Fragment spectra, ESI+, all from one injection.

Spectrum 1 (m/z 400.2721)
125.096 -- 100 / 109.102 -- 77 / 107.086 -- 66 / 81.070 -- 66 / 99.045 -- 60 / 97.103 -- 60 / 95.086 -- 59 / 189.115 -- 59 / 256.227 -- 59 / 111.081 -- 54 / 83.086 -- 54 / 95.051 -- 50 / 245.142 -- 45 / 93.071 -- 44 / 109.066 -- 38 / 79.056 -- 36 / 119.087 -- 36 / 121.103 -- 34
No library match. No formula scored well. Low-mass fragments fit 111.081 C7H11O+, 109.102 C8H13+, 107.086 C8H11+, 99.045 C5H7O2+, 95.086 C7H11+, 83.086 C6H11+, 81.070 C6H9+. RT 4.2 min.

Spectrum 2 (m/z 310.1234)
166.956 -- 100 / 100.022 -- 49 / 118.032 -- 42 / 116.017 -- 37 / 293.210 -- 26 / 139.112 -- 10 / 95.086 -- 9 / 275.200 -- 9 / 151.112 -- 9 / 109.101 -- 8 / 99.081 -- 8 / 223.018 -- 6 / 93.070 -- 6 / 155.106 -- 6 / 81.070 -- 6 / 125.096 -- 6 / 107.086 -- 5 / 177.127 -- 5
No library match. No formula scored well. Low-mass fragments fit 155.106 C9H15O2+, 151.112 C10H15O+, 139.112 C9H15O+, 109.101 C8H13+, 99.081 C6H11O+, 95.086 C7H11+, 93.070 C7H9+, 81.070 C6H9+. RT 4.2 min.

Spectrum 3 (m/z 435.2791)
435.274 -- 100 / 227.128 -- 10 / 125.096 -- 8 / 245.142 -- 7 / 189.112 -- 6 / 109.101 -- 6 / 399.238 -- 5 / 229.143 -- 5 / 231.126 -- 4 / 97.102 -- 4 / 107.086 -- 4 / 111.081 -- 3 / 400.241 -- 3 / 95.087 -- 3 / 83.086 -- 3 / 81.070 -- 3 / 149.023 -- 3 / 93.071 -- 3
Tentative composition C21H40NO8+. The selected precursor is its M+1 isotope peak. RT 4.2 min.

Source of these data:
Listed for the study as a whole: Homo sapiens, environmental samples
MS platform: Orbitrap (Q-Exactive)
Study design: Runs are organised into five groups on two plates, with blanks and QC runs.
Preparation in this study: Swab samples analysed by untargeted LC-MS/MS on a Q-Exactive Orbitrap.
Material: swab
